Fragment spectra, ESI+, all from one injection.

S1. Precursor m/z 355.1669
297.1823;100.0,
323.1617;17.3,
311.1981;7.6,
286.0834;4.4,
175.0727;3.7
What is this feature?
Ion formula C20H28KO3+; adduct and structure open. Another ion of the same compound would help confirm this. Elutes at 12.6 min.

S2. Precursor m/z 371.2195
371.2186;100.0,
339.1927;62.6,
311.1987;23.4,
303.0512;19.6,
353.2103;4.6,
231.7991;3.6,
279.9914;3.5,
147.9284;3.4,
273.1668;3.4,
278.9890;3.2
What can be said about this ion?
Ion formula probably C21H32NaO4+. Elutes at 10.6 min.
Peak formulas, by exact mass: m/z 311.1987 C19H28NaO2+ (C2H4O2 lost); m/z 339.1927 C20H28NaO3+ (CH4O lost); m/z 371.2186 precursor

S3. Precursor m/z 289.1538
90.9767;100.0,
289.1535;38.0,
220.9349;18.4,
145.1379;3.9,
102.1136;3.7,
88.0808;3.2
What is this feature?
Ion formula probably C12H27NaO4P+. This scan alone may not settle the call. Much of the strong signal is not assigned to this ion. Elutes at 11.4 min.

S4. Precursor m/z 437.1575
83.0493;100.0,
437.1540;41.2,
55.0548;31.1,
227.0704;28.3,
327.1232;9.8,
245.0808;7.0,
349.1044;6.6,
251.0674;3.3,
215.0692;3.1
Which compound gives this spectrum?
Ion C23H26NaO7+, likely [M+Na]+ of C23H26O7; structure open. Elutes at 13.3 min.
Peak formulas, by exact mass: m/z 55.0548 C4H7+; m/z 83.0493 C5H7O+; m/z 227.0704 C14H11O3+; m/z 245.0808 C14H13O4+; m/z 327.1232 C19H19O5+; m/z 349.1044 C19H18NaO5+ (C4H8O2 lost); m/z 437.1540 precursor
Chance of each structure for C23H26O7 [M+Na]+: 44% CC(C)=CC(=O)OC1C(OC(=O)C(C)C)c2c(ccc3ccc(=O)oc23)OC1(C)C; 6% CC=C(C)C(=O)OC1C(OC(=O)C(C)C)c2c(ccc3ccc(=O)oc23)OC1(C)C; 50% other

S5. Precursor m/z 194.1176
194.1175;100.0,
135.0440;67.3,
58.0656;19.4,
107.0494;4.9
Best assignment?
[M]+ of C11H16NO2; best candidate, uncertain: (4-carboxyphenyl)methyl-trimethylazanium, C[N+](C)(C)Cc1ccc(C(=O)O)cc1. Elutes at 13.8 min.
Peak formulas, by exact mass: m/z 58.0656 C3H8N+; m/z 107.0494 C7H7O+ (C4H9NO lost); m/z 135.0440 C8H7O2+ (C3H9N lost); m/z 194.1175 precursor
Chance of each structure for C11H16NO2 [M]+: 58% (4-carboxyphenyl)methyl-trimethylazanium, C[N+](C)(C)Cc1ccc(C(=O)O)cc1; 6% (3-carboxyphenyl)methyl-trimethylazanium, C[N+](C)(C)Cc1cccc(C(=O)O)c1; 36% other

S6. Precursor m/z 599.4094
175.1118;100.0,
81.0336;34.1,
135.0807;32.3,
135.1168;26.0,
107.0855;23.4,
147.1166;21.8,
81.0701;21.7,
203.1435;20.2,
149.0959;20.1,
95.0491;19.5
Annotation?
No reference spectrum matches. Candidate ion formulas, none certain: C40H55O4+ 0.84. If right, neutral C40H54O4, [M+H]+. If C40H55O4+: peaks explained: 203.1435 C14H19O+, 175.1118 C12H15O+, 149.0959 C10H13O+, 147.1166 C11H15+, 135.1168 C10H15+, 135.0807 C9H11O+, 107.0855 C8H11+, 95.0491 C6H7O+, 81.0701 C6H9+, 81.0336 C5H5O+. Elutes at 18.1 min.

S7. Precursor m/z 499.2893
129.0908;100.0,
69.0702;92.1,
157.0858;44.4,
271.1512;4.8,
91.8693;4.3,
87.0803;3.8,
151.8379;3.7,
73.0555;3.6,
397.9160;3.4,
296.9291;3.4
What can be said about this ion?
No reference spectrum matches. Candidate ion formulas, none certain: C26H43O9+ 0.35. By mass alone: 157.0858 C8H13O3+, 129.0908 C7H13O2+, 69.0702 C5H9+. Elutes at 12.5 min.

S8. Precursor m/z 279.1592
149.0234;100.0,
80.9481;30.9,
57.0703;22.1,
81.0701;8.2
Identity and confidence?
Ion C16H23O4+, likely [M+H]+ of C16H22O4; structure open. Elutes at 13.1 min.
Peak formulas, by exact mass: m/z 57.0703 C4H9+; m/z 81.0701 C6H9+; m/z 149.0234 C8H5O3+
Chance of each structure for C16H22O4 [M+H]+: 46% O=C1CCC2(CC1)OOC1(O2)C2CC3CC(C2)CC1C3; 20% Dibutyl phthalate, CCCCOC(=O)c1ccccc1C(=O)OCCCC; 7% Diisobutyl phthalate, CC(C)COC(=O)c1ccccc1C(=O)OCC(C)C; 27% other

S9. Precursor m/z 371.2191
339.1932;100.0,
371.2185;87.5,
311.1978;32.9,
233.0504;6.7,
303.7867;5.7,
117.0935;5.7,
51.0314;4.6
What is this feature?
Ion formula probably C21H32NaO4+. Elutes at 10.9 min.
Peak formulas, by exact mass: m/z 311.1978 C19H28NaO2+ (C2H4O2 lost); m/z 339.1932 C20H28NaO3+ (CH4O lost); m/z 371.2185 precursor

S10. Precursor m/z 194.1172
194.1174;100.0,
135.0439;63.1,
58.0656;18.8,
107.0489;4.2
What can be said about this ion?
[M]+ of C11H16NO2; best candidate, uncertain: (4-carboxyphenyl)methyl-trimethylazanium, C[N+](C)(C)Cc1ccc(C(=O)O)cc1. Elutes at 10.3 min.
Peak formulas, by exact mass: m/z 58.0656 C3H8N+; m/z 107.0489 C7H7O+ (C4H9NO lost); m/z 135.0439 C8H7O2+ (C3H9N lost); m/z 194.1174 precursor
Chance of each structure for C11H16NO2 [M]+: 58% (4-carboxyphenyl)methyl-trimethylazanium, C[N+](C)(C)Cc1ccc(C(=O)O)cc1; 6% (3-carboxyphenyl)methyl-trimethylazanium, C[N+](C)(C)Cc1cccc(C(=O)O)c1; 36% other

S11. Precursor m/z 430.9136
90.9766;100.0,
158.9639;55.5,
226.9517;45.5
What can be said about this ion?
Probably not a sample metabolite as such: salt cluster ion, C6H6O12Na7+. Elutes at 17.5 min.

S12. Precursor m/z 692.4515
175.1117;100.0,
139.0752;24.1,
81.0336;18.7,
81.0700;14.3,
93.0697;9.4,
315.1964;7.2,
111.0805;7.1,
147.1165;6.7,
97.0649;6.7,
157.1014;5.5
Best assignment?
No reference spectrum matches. Candidate ion formulas, none certain: C42H62NO7+ 0.57; C35H67NO10P+ 0.08. If right, neutral C42H61NO7, [M+H]+. If C42H62NO7+: assigned ions: 315.1964 C20H27O3+, 175.1117 C12H15O+, 157.1014 C12H13+, 147.1165 C11H15+, 139.0752 C8H11O2+, 111.0805 C7H11O+, 97.0649 C6H9O+, 93.0697 C7H9+, 81.0700 C6H9+, 81.0336 C5H5O+. Elutes at 17.8 min.

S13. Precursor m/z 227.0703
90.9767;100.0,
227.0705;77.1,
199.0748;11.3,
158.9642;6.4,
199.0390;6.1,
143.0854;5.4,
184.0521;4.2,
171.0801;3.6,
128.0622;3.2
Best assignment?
Ion formula C14H11O3+; adduct and structure open. May be an in-source fragment. Much of the strong signal is not assigned to this ion. Elutes at 13.8 min.

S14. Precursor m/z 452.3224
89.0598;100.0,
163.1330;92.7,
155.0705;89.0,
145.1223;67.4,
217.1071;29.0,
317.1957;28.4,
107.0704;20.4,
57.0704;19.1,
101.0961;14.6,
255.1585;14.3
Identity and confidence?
[M+NH4]+ of C22H42O8, probably Bis[2-(2-butoxyethoxy)ethyl] hexandioate, CCCCOCCOCCOC(=O)CCCCC(=O)OCCOCCOCCCC. Elutes at 12.1 min.
Peak formulas, by exact mass: m/z 57.0704 C4H9+ (piece *CCCC); m/z 89.0598 C4H9O2+; m/z 101.0961 C6H13O+ (piece *CCOCCCC); m/z 107.0704 C4H11O3+; m/z 145.1223 C8H17O2+ (piece *CCOCCOCCCC); m/z 155.0705 C8H11O3+; m/z 163.1330 C8H19O3+ (piece *OCCOCCOCCCC); m/z 217.1071 C10H17O5+
Chance of each structure for C22H42O8 [M+NH4]+: 70% Bis[2-(2-butoxyethoxy)ethyl] hexandioate, CCCCOCCOCCOC(=O)CCCCC(=O)OCCOCCOCCCC; 30% other

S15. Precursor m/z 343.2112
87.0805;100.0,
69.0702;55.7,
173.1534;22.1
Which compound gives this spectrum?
Ion formula probably C18H31O6+. Elutes at 10.4 min.
Peak formulas, by exact mass: m/z 69.0702 C5H9+; m/z 87.0805 C5H11O+; m/z 173.1534 C10H21O2+

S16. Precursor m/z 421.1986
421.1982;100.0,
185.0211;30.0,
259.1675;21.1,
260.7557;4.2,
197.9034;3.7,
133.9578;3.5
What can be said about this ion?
[M+Na]+ of C24H30O5; a weak lead is CC(=CCOc1ccc2ccc(=O)oc2c1)CCC=C(C)CCC(=O)C(C)(C)O or something close to it. Elutes at 10.9 min.
Peak formulas, by exact mass: m/z 185.0211 C9H6NaO3+; m/z 259.1675 C15H24NaO2+; m/z 421.1982 precursor
Chance of each structure for C24H30O5 [M+Na]+: 20% CC(=CCOc1ccc2ccc(=O)oc2c1)CCC=C(C)CCC(=O)C(C)(C)O; 4% Asacoumarin A, CC(C)=CCC(O)C(C)=CC(O)CC(C)=CCOc1ccc2ccc(=O)oc2c1; 3% CC(=CCCC(C)(O)C=CCC(C)=CCOc1ccc2ccc(=O)oc2c1)CO; 73% other

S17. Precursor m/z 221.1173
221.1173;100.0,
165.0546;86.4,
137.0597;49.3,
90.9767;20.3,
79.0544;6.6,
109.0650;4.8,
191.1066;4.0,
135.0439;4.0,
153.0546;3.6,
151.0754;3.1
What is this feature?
Ion C13H17O3+, likely [M+H]+ of C13H16O3; structure open. Elutes at 12.2 min.
Peak formulas, by exact mass: m/z 79.0544 C6H7+; m/z 109.0650 C7H9O+; m/z 135.0439 C8H7O2+ (C5H10O lost); m/z 137.0597 C8H9O2+ (C5H8O lost); m/z 153.0546 C8H9O3+ (C5H8 lost); m/z 165.0546 C9H9O3+ (C4H8 lost); m/z 191.1066 C12H15O2+ (CH2O lost); m/z 221.1173 precursor
Chance of each structure for C13H16O3 [M+H]+: 6% 7-methoxy-2,2-dimethyl-3,4-dihydrochromene-6-carbaldehyde, COc1cc2c(cc1C=O)CCC(C)(C)O2; 5% 8-methoxy-2,2-dimethyl-3,4-dihydrochromene-6-carbaldehyde, COc1cc(C=O)cc2c1OC(C)(C)CC2; 89% other

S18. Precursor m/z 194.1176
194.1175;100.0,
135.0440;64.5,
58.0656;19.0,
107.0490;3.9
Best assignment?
[M]+ of C11H16NO2; best candidate, uncertain: (4-carboxyphenyl)methyl-trimethylazanium, C[N+](C)(C)Cc1ccc(C(=O)O)cc1. Elutes at 11.7 min.
Peak formulas, by exact mass: m/z 58.0656 C3H8N+; m/z 107.0490 C7H7O+ (C4H9NO lost); m/z 135.0440 C8H7O2+ (C3H9N lost); m/z 194.1175 precursor
Chance of each structure for C11H16NO2 [M]+: 58% (4-carboxyphenyl)methyl-trimethylazanium, C[N+](C)(C)Cc1ccc(C(=O)O)cc1; 6% (3-carboxyphenyl)methyl-trimethylazanium, C[N+](C)(C)Cc1cccc(C(=O)O)c1; 36% other

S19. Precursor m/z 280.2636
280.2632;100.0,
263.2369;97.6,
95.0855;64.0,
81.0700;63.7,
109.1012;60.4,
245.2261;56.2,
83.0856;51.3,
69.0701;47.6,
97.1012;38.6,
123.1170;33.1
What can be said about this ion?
Tentatively the lipid FA 18:2 amide (C18H33NO, [M+H]+). Elutes at 15.4 min.
Peak formulas, by exact mass: m/z 69.0701 C5H9+; m/z 81.0700 C6H9+; m/z 83.0856 C6H11+; m/z 95.0855 C7H11+; m/z 97.1012 C7H13+; m/z 109.1012 C8H13+; m/z 123.1170 C9H15+; m/z 245.2261 C18H29+ (H2O + NH3 lost); m/z 263.2369 C18H31O+ (NH3 lost); m/z 280.2632 precursor

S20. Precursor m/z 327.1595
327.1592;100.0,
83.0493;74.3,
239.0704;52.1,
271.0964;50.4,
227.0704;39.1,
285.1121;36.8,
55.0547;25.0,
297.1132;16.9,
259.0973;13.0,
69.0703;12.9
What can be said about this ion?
Ion formula probably C20H23O4+. Elutes at 13.7 min.
Peak formulas, by exact mass: m/z 55.0547 C4H7+; m/z 69.0703 C5H9+; m/z 83.0493 C5H7O+; m/z 227.0704 C14H11O3+; m/z 239.0704 C15H11O3+ (C5H12O lost); m/z 259.0973 C15H15O4+ (C5H8 lost); m/z 271.0964 C16H15O4+ (C4H8 lost); m/z 285.1121 C17H17O4+ (C3H6 lost); m/z 297.1132 C18H17O4+ (C2H6 lost); m/z 327.1592 precursor

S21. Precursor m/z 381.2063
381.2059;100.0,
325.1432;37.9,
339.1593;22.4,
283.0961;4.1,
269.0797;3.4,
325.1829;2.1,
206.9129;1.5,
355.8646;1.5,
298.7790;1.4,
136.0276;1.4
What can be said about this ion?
Ion C24H29O4+, likely [M+H]+ of C24H28O4; structure open. Elutes at 17.1 min.
Peak formulas, by exact mass: m/z 283.0961 C17H15O4+ (C7H14 lost); m/z 325.1432 C20H21O4+ (C4H8 lost); m/z 339.1593 C21H23O4+ (C3H6 lost); m/z 381.2059 precursor

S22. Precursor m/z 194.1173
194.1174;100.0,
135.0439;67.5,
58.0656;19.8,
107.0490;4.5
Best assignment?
[M]+ of C11H16NO2; best candidate, uncertain: (4-carboxyphenyl)methyl-trimethylazanium, C[N+](C)(C)Cc1ccc(C(=O)O)cc1. Elutes at 12.4 min.
Peak formulas, by exact mass: m/z 58.0656 C3H8N+; m/z 107.0490 C7H7O+ (C4H9NO lost); m/z 135.0439 C8H7O2+ (C3H9N lost); m/z 194.1174 precursor
Chance of each structure for C11H16NO2 [M]+: 58% (4-carboxyphenyl)methyl-trimethylazanium, C[N+](C)(C)Cc1ccc(C(=O)O)cc1; 6% (3-carboxyphenyl)methyl-trimethylazanium, C[N+](C)(C)Cc1cccc(C(=O)O)c1; 36% other

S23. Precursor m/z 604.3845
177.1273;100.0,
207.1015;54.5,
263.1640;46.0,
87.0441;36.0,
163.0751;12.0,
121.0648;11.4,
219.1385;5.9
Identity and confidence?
[M+NH4]+ of C34H50O8, probably Cc1cc(CCC(=O)OCCOCCOCCOC(=O)CCc2cc(C)c(O)c(C(C)(C)C)c2)cc(C(C)(C)C)c1O. Elutes at 15.2 min.
Peak formulas, by exact mass: m/z 87.0441 C4H7O2+; m/z 121.0648 C8H9O+; m/z 163.0751 C10H11O2+; m/z 177.1273 C12H17O+ (piece *Cc1cc(C)c(O)c(C(C)(C)C)c1); m/z 207.1015 C12H15O3+; m/z 219.1385 C14H19O2+ (piece *C(=O)CCc1cc(C)c(O)c(C(C)(C)C)c1); m/z 263.1640 C16H23O3+ (piece *CCOC(=O)CCc1cc(C)c(O)c(C(C)(C)C)c1)
Chance of each structure for C34H50O8 [M+NH4]+: 76% Cc1cc(CCC(=O)OCCOCCOCCOC(=O)CCc2cc(C)c(O)c(C(C)(C)C)c2)cc(C(C)(C)C)c1O; 24% other

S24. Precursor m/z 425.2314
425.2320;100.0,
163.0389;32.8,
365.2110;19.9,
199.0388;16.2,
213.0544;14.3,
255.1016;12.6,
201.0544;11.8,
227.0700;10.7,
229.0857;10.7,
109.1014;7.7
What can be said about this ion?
[M+H]+ of C26H32O5; probably C=C1CCC2C(C)(C)C(OC(C)=O)CCC2(C)C1COc1ccc2ccc(=O)oc2c1 or a near isomer. Elutes at 10.7 min.
Peak formulas, by exact mass: m/z 109.1014 C8H13+; m/z 163.0389 C9H7O3+; m/z 199.0388 C12H7O3+; m/z 201.0544 C12H9O3+; m/z 213.0544 C13H9O3+; m/z 227.0700 C14H11O3+; m/z 229.0857 C14H13O3+; m/z 255.1016 C16H15O3+; m/z 365.2110 C24H29O3+ (C2H4O2 lost); m/z 425.2320 precursor

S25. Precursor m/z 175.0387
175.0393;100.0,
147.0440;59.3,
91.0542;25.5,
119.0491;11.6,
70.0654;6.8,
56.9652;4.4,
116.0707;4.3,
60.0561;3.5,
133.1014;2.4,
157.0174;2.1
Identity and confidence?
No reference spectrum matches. Formula: undetermined. Neutral losses: CO to 147.0440. By mass alone: 70.0654 C4H8N+. Elutes at 10.8 min.

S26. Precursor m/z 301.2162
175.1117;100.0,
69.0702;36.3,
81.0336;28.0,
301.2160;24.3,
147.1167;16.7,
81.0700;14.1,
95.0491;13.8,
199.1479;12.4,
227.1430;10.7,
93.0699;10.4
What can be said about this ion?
[M+H]+ of C20H28O2, probably 13-(furan-3-yl)-2,6,10-trimethyltrideca-2,6,10-trien-5-one, CC(C)=CCC(=O)C(C)=CCCC(C)=CCCc1ccoc1. Class: Prenol lipids. Elutes at 15.8 min.
Peak formulas, by exact mass: m/z 69.0702 C5H9+ (piece *CC=C(C)C); m/z 81.0336 C5H5O+ (piece *Cc1ccoc1); m/z 81.0700 C6H9+; m/z 93.0699 C7H9+; m/z 95.0491 C6H7O+; m/z 147.1167 C11H15+; m/z 175.1117 C12H15O+; m/z 199.1479 C15H19+; m/z 227.1430 C16H19O+ (C4H10O lost); m/z 301.2160 precursor
Chance of each structure for C20H28O2 [M+H]+: 77% 13-(furan-3-yl)-2,6,10-trimethyltrideca-2,6,10-trien-5-one, CC(C)=CCC(=O)C(C)=CCCC(C)=CCCc1ccoc1; 23% other

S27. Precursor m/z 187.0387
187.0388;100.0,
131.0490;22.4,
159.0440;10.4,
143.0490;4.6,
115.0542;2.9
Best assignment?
Ion C11H7O3+, likely [M+H]+ of C11H6O3; structure open. Elutes at 10.7 min.
Peak formulas, by exact mass: m/z 115.0542 C9H7+ (C2O3 lost); m/z 131.0490 C9H7O+ (C2O2 lost); m/z 143.0490 C10H7O+ (CO2 lost); m/z 159.0440 C10H7O2+ (CO lost); m/z 187.0388 precursor
Chance of each structure for C11H6O3 [M+H]+: 27% angelicin, O=c1ccc2ccc3occc3c2o1; 7% Pseudoisopsoralen, O=c1ccc2ccc3ccoc3c2o1; 5% pyrano[3,2-b][1]benzofuran-2-one, O=c1ccc2oc3ccccc3c2o1; 5% Psoralen, O=c1ccc2cc3ccoc3cc2o1; 56% other

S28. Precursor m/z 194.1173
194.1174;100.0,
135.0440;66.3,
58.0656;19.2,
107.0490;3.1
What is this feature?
[M]+ of C11H16NO2; best candidate, uncertain: (4-carboxyphenyl)methyl-trimethylazanium, C[N+](C)(C)Cc1ccc(C(=O)O)cc1. Elutes at 10.9 min.
Peak formulas, by exact mass: m/z 58.0656 C3H8N+; m/z 107.0490 C7H7O+ (C4H9NO lost); m/z 135.0440 C8H7O2+ (C3H9N lost); m/z 194.1174 precursor
Chance of each structure for C11H16NO2 [M]+: 58% (4-carboxyphenyl)methyl-trimethylazanium, C[N+](C)(C)Cc1ccc(C(=O)O)cc1; 6% (3-carboxyphenyl)methyl-trimethylazanium, C[N+](C)(C)Cc1cccc(C(=O)O)c1; 36% other

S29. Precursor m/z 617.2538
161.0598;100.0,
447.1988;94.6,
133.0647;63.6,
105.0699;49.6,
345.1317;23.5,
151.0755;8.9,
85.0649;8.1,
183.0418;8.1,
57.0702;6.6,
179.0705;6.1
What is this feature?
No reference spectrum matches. Formula: undetermined. By mass alone: 151.0755 C9H11O2+, 105.0699 C8H9+, 85.0649 C5H9O+, 57.0702 C4H9+. Elutes at 14.5 min.

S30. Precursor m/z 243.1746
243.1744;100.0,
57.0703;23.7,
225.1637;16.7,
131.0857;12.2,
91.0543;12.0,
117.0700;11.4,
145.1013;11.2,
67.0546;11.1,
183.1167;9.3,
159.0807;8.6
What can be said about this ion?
Tentatively the lipid FA 17:5 (C17H24O2, [M+H-H2O]+). Elutes at 12.8 min.
Peak formulas, by exact mass: m/z 57.0703 C4H9+; m/z 67.0546 C5H7+; m/z 91.0543 C7H7+; m/z 117.0700 C9H9+; m/z 131.0857 C10H11+; m/z 145.1013 C11H13+ (C6H10O lost); m/z 159.0807 C11H11O+ (C6H12 lost); m/z 183.1167 C14H15+ (C3H8O lost); m/z 225.1637 C17H21+ (H2O lost); m/z 243.1744 precursor

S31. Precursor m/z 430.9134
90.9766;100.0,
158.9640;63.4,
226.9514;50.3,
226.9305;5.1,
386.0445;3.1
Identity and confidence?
Probably not a sample metabolite as such: salt cluster ion, C6H6O12Na7+. Elutes at 18.0 min.

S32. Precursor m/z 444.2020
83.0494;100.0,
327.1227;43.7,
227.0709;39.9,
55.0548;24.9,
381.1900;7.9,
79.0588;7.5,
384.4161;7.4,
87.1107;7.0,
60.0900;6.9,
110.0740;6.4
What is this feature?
[M+NH4]+ of C24H26O7; a weak lead is Calipteryxin, CC=C(C)C(=O)OC1C(OC(=O)C=C(C)C)c2c(ccc3ccc(=O)oc23)OC1(C)C or something close to it. Elutes at 13.8 min.
Peak formulas, by exact mass: m/z 55.0548 C4H7+; m/z 83.0494 C5H7O+; m/z 227.0709 C14H11O3+; m/z 327.1227 C19H19O5+
Chance of each structure for C24H26O7 [M+NH4]+: 25% CC=C(C)C(=O)OC1c2c(ccc3ccc(=O)oc23)OC(C)(C)C1OC(=O)C(C)=CC; 7% CC(C)=CC(=O)OC1c2c(ccc3ccc(=O)oc23)OC(C)(C)C1OC(=O)C=C(C)C; 6% CC=C(C)C(=O)OC1c2c(ccc3ccc(=O)oc23)OC(C)(C)C1OC(=O)C=C(C)C; 5% Calipteryxin, CC=C(C)C(=O)OC1C(OC(=O)C=C(C)C)c2c(ccc3ccc(=O)oc23)OC1(C)C; 3% Decursidin, CC(C)=CC(=O)OC1c2cc3ccc(=O)oc3cc2OC(C)(C)C1OC(=O)C=C(C)C; 54% other

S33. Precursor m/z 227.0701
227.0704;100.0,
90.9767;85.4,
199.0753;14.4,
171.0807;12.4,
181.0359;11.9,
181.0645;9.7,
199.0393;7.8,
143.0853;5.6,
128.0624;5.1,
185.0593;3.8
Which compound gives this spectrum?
Ion formula C14H11O3+; adduct and structure open. Elutes at 14.5 min.

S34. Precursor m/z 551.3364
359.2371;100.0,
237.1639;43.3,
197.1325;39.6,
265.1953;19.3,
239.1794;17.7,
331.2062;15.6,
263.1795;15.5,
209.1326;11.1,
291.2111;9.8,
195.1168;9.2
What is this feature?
Ion formula probably C34H47O6+. Elutes at 13.9 min.
Peak formulas, by exact mass: m/z 195.1168 C15H15+; m/z 197.1325 C15H17+; m/z 209.1326 C16H17+; m/z 237.1639 C18H21+; m/z 239.1794 C18H23+; m/z 263.1795 C20H23+; m/z 265.1953 C20H25+; m/z 291.2111 C22H27+; m/z 331.2062 C24H27O+; m/z 359.2371 C26H31O+

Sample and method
Mass spectrometer: Q Exactive
Preparation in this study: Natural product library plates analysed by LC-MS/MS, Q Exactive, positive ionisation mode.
Method: Q Exactive, positive mode
Material: natural product library plate
Project: NIH NPAC ACONN Natural Products - Q-Exactive - Positive
Keywords: Natural Products
MassIVE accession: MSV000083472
